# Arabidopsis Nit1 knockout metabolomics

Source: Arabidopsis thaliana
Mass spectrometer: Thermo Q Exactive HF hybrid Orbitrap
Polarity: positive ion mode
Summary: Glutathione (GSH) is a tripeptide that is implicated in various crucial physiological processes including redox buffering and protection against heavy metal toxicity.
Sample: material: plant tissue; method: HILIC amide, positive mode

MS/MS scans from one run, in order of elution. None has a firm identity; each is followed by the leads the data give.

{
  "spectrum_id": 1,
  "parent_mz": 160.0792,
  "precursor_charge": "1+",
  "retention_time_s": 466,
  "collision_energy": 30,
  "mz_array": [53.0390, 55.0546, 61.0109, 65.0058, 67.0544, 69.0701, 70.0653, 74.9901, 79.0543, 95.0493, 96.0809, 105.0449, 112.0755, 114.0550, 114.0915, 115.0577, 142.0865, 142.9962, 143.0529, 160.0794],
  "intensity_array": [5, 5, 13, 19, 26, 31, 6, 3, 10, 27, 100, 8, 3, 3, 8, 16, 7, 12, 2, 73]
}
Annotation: [M+H]+ of C7H13NOS; best candidate, uncertain: 6-methylsulfinylhexanenitrile, C[S+]([O-])CCCCCC#N. (p = 0.50).
Peak assignments: 53.0390: C4H5+ | 55.0546: C4H7+ | 61.0109: C2H5S+ | 65.0058: CH5OS+ | 67.0544: C5H7+ | 69.0701: C5H9+ | 70.0653: C4H8N+ | 79.0543: C6H7+ | 95.0493: C6H7O+ | 96.0809: C6H10N+ | 114.0915: C6H12NO+ | 115.0577: C6H11S+ | 160.0794: C7H14NOS+ (precursor)
Ranked candidates for C7H13NOS [M+H]+: 6-methylsulfinylhexanenitrile, C[S+]([O-])CCCCCC#N 50% | 6-(methylthio)hexanenitrile oxide, CSCCCCCC#[N+][O-] 7% | other 43%

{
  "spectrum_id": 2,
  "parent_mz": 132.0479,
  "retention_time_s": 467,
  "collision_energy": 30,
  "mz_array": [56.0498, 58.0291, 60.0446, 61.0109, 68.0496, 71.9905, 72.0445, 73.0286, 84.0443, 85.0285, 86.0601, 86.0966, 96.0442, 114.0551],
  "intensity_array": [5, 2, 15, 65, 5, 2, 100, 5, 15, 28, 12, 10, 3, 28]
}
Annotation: C5H10NOS+; most likely C5H9NOS as [M+H]+. No structure assigned. (p = 0.75).
Peak assignments: 56.0498: C3H6N+ | 60.0446: C2H6NO+ | 61.0109: C2H5S+ | 68.0496: C4H6N+ | 72.0445: C3H6NO+ | 84.0443: C4H6NO+ | 86.0601: C4H8NO+
Ranked candidates for C5H9NOS [M+H]+: N-(2-sulfanylethyl)prop-2-enamide, C=CC(=O)NCCS 13% | N-(methylsulfanylmethyl)prop-2-enamide, C=CC(=O)NCSC 9% | other 78%

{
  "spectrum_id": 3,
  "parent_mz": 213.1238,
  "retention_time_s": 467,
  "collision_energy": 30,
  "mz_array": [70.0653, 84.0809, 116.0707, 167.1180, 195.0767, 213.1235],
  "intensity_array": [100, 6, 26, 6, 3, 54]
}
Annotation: [M+H]+ of C10H16N2O3; probably Pro-Pro, O=C(O)C1CCCN1C(=O)C1CCCN1 or a near isomer. Class: Carboxylic acids and derivatives. (p = 0.73).
Peak assignments: 70.0653: C4H8N+ | 84.0809: C5H10N+ | 116.0707: C5H10NO2+ | 167.1180: C9H15N2O+ | 213.1235: C10H17N2O3+ (precursor)
Ranked candidates for C10H16N2O3 [M+H]+: Pro-Pro, O=C(O)C1CCCN1C(=O)C1CCCN1 73% | other 27%

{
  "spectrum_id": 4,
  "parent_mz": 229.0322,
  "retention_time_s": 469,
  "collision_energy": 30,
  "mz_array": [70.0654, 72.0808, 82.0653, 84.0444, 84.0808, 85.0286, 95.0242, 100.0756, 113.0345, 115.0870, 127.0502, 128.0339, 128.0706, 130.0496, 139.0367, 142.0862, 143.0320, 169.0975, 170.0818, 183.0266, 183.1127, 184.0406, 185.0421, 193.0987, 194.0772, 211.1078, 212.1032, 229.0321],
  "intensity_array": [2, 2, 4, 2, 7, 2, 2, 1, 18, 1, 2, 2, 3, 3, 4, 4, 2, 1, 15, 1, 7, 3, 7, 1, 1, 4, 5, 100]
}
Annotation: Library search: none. No confident formula. Losses from the precursor: CO2 to 185.0421, C3H2O3 to 143.0320. Low-mass fragments fit 113.0345 C4H5N2O2+, 95.0242 C4H3N2O+, 85.0286 C4H5O2+.

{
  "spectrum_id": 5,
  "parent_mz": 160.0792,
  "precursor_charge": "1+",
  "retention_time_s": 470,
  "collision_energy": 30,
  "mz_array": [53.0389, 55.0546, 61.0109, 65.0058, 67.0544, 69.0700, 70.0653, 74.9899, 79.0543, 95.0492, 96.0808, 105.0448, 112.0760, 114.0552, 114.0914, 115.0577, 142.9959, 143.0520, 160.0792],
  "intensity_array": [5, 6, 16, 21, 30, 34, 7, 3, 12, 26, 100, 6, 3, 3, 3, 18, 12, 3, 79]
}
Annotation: [M+H]+ of C7H13NOS; best candidate, uncertain: 6-methylsulfinylhexanenitrile, C[S+]([O-])CCCCCC#N. (p = 0.50).
Peak assignments: 53.0389: C4H5+ | 55.0546: C4H7+ | 61.0109: C2H5S+ | 65.0058: CH5OS+ | 67.0544: C5H7+ | 69.0700: C5H9+ | 70.0653: C4H8N+ | 79.0543: C6H7+ | 95.0492: C6H7O+ | 96.0808: C6H10N+ | 115.0577: C6H11S+ | 160.0792: C7H14NOS+ (precursor)
Ranked candidates for C7H13NOS [M+H]+: 6-methylsulfinylhexanenitrile, C[S+]([O-])CCCCCC#N 50% | 6-(methylthio)hexanenitrile oxide, CSCCCCCC#[N+][O-] 7% | other 43%

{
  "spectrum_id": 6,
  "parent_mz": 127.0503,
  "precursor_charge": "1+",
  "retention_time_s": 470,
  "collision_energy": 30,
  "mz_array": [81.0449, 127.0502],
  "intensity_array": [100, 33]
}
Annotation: Likely 4-imidazoleacetic acid, O=C(O)Cc1cnc[nH]1 (C5H6N2O2, [M+H]+). Class: Azoles. (p = 0.79).
Peak assignments: 81.0449: C4H5N2+ | 127.0502: C5H7N2O2+ (precursor)
Ranked candidates for C5H6N2O2 [M+H]+: 4-imidazoleacetic acid, O=C(O)Cc1cnc[nH]1 79% | other 21%

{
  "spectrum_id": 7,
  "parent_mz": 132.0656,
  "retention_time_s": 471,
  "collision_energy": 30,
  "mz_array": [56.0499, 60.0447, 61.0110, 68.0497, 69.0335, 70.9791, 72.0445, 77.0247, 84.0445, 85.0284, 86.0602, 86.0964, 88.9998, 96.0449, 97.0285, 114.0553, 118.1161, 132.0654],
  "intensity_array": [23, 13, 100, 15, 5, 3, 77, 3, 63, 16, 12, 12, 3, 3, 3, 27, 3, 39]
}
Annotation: The ion is C5H10NO3+. Class: Organooxygen compounds. (p = 1.00) The spectrum may be mixed.
Peak assignments: 56.0499: C3H6N+ | 60.0447: C2H6NO+ | 68.0497: C4H6N+ | 69.0335: C4H5O+ | 72.0445: C3H6NO+ | 84.0445: C4H6NO+ | 85.0284: C4H5O2+ | 86.0602: C4H8NO+ | 114.0553: C5H8NO2+ | 132.0654: C5H10NO3+ (precursor)
Ranked candidates for C5H11NO4 [M+H-H2O]+: 3-amino-5-(hydroxymethyl)oxolane-2,4-diol, NC1C(O)OC(CO)C1O 24% | 3-amino-2,4,5-trihydroxypentanal, NC(C(O)C=O)C(O)CO 12% | 2-amino-3,4,5-trihydroxypentanal, NC(C=O)C(O)C(O)CO 5% | 4-amino-4-deoxy-arabinopyranose, NC1COC(O)C(O)C1O 5% | 5-(aminomethyl)oxolane-2,3,4-triol, NCC1OC(O)C(O)C1O 3% | other 51%

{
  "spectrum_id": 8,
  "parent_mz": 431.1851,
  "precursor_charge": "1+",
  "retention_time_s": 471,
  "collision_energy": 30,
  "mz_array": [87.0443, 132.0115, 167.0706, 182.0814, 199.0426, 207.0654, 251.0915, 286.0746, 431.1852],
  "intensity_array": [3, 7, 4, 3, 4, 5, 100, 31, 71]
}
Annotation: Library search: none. Candidate ion formulas, none certain: C19H31N2O7S+ 0.69. Under C19H31N2O7S+: main product ions: 286.0746 C12H16NO5S+, 251.0915 C13H15O5+, 207.0654 C11H11O4+, 167.0706 C9H11O3+, 132.0115 C4H6NO2S+.

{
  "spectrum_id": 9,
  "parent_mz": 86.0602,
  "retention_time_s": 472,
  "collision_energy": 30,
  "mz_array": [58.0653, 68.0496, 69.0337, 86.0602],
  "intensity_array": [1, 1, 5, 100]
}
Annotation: [M+H]+ of C4H7NO; a weak lead is 2-Pyrrolidinone, OC1=NCCC1 or something close to it. (p = 0.66).
Peak assignments: 58.0653: C3H8N+ | 68.0496: C4H6N+ | 69.0337: C4H5O+ | 86.0602: C4H8NO+ (precursor)
Ranked candidates: 2-Pyrrolidinone, OC1=NCCC1 as [M+H]+ 18% | gamma-Aminobutyric acid, NCCCC(=O)O as [M+H-H2O]+ 5% | other 77%

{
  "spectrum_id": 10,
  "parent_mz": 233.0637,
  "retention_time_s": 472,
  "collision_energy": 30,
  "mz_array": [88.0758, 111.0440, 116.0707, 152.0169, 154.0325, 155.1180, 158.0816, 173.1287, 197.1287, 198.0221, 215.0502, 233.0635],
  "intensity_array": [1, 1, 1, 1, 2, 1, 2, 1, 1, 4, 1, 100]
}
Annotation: The ion is C7H14NaO7+. This ion alone may not settle the call.

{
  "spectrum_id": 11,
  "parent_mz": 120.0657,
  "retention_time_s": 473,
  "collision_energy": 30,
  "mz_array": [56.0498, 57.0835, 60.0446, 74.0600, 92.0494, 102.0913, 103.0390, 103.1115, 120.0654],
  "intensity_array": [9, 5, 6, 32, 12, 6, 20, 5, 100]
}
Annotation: C4H10NO3+; most likely C4H9NO3 as [M+H]+. No structure assigned. (p = 0.90).
Peak assignments: 56.0498: C3H6N+ | 60.0446: C2H6NO+ | 74.0600: C3H8NO+ | 103.0390: C4H7O3+ | 120.0654: C4H10NO3+ (precursor)
Ranked candidates for C4H9NO3 [M+H]+: Aminoethoxyacetic acid, NCCOCC(=O)O 13% | other 87%

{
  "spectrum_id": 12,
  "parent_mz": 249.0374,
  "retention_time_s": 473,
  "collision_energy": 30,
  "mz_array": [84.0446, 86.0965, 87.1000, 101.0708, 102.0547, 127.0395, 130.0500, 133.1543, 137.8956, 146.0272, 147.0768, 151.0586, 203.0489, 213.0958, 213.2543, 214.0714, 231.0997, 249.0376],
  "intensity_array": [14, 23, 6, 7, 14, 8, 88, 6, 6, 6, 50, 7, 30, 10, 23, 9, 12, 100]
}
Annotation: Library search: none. No confident formula. Low-mass fragments fit 130.0500 C5H8NO3+, 127.0395 C6H7O3+, 102.0547 C4H8NO2+, 101.0708 C4H9N2O+, 84.0446 C4H6NO+. Possible markers: 84.0446 (glutamate or glutamine fragment).

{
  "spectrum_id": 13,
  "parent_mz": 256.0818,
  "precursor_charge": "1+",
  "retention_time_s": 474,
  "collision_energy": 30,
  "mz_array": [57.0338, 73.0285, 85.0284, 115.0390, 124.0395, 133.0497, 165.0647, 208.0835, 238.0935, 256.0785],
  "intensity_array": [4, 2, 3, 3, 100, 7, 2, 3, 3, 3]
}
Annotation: Likely ribosylnicotinic acid, O=C([O-])c1ccc[n+](C2OC(CO)C(O)C2O)c1 (C11H14NO6, [M]+). Class: Organooxygen compounds. (p = 0.83).
Peak assignments: 124.0395: C6H6NO2+ | 133.0497: C5H9O4+
Ranked candidates for C11H13NO6 [M]+: ribosylnicotinic acid, O=C([O-])c1ccc[n+](C2OC(CO)C(O)C2O)c1 83% | other 17%

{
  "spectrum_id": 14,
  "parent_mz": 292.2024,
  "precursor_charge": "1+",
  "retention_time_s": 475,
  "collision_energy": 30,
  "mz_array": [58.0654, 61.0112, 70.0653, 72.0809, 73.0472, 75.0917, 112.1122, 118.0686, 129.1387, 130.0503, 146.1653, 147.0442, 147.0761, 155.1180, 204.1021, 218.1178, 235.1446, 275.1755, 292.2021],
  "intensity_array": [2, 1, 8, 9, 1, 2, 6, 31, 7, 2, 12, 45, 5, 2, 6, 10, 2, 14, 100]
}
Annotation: [M+H]+ of C16H25N3O2; best candidate, uncertain: p-Coumaroyl spermidine, NCCCNCCCCNC(=O)C=Cc1ccc(O)cc1. (p = 0.53).
Peak assignments: 70.0653: C4H8N+ | 72.0809: C4H10N+ | 112.1122: C7H14N+ | 129.1387: C7H17N2+ | 146.1653: C7H20N3+ | 147.0442: C9H7O2+ | 204.1021: C12H14NO2+ | 218.1178: C13H16NO2+ | 235.1446: C13H19N2O2+ | 275.1755: C16H23N2O2+ | 292.2021: C16H26N3O2+ (precursor)
Ranked candidates for C16H25N3O2 [M+H]+: p-Coumaroyl spermidine, NCCCNCCCCNC(=O)C=Cc1ccc(O)cc1 53% | NCCCCNCCCNC(=O)C=Cc1ccc(O)cc1 (in silico) 4% | other 43%

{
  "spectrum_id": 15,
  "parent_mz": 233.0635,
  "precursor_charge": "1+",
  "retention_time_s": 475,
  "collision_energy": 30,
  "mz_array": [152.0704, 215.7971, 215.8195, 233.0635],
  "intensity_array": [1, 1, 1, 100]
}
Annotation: The ion is C7H14NaO7+. This ion alone may not settle the call.

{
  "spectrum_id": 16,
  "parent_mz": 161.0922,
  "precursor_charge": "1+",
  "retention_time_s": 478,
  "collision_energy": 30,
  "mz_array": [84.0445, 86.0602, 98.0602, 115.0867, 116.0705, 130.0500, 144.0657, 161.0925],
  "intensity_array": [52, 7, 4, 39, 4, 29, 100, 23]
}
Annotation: [M+H]+ of C6H12N2O3; best candidate, uncertain: N5-methylglutamine, CNC(=O)CCC(N)C(=O)O. Class: Carboxylic acids and derivatives. (p = 0.69).
Peak assignments: 84.0445: C4H6NO+ | 86.0602: C4H8NO+ | 98.0602: C5H8NO+ | 115.0867: C5H11N2O+ | 116.0705: C5H10NO2+ | 130.0500: C5H8NO3+ | 144.0657: C6H10NO3+ | 161.0925: C6H13N2O3+ (precursor)
Ranked candidates for C6H12N2O3 [M+H]+: N5-methylglutamine, CNC(=O)CCC(N)C(=O)O 69% | other 31%

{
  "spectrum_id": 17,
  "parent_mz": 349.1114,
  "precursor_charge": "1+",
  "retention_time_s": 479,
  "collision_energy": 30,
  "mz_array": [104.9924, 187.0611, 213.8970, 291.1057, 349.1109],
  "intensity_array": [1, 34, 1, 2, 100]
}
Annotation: The ion is C12H22NaO10+. A better scan would help confirm this. (p = 0.96).
Peak assignments: 187.0611: C8H11O5+ | 291.1057: C10H20NaO8+ | 349.1109: C12H22NaO10+ (precursor)
Ranked candidates for C12H22O10 [M+Na]+: alpha-Fucp-(1->2)-Galp, CC1OC(O)C(OC2OC(CO)C(O)C(O)C2O)C(O)C1O 11% | OCC1OC(C2OC(CO)C(O)C(O)C2O)C(O)C(O)C1O 3% | other 86%

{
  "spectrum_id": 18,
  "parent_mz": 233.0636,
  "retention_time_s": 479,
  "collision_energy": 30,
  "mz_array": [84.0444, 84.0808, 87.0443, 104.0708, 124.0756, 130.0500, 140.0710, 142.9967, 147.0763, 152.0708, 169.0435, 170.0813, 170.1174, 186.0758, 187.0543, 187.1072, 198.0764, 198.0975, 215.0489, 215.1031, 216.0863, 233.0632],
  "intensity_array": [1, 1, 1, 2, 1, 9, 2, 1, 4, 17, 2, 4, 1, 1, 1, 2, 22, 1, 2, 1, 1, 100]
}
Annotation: The ion is C7H14NaO7+. This ion alone may not settle the call.

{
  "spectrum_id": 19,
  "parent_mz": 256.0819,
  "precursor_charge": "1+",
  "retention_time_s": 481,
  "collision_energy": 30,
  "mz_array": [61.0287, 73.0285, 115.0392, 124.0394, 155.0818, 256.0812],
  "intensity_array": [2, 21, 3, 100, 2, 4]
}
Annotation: Likely ribosylnicotinic acid, O=C([O-])c1ccc[n+](C2OC(CO)C(O)C2O)c1 (C11H14NO6, [M]+). Class: Organooxygen compounds. (p = 0.81).
Peak assignments: 73.0285: C3H5O2+ | 124.0394: C6H6NO2+ | 256.0812: C11H14NO6+ (precursor)
Ranked candidates for C11H13NO6 [M]+: ribosylnicotinic acid, O=C([O-])c1ccc[n+](C2OC(CO)C(O)C2O)c1 81% | other 19%
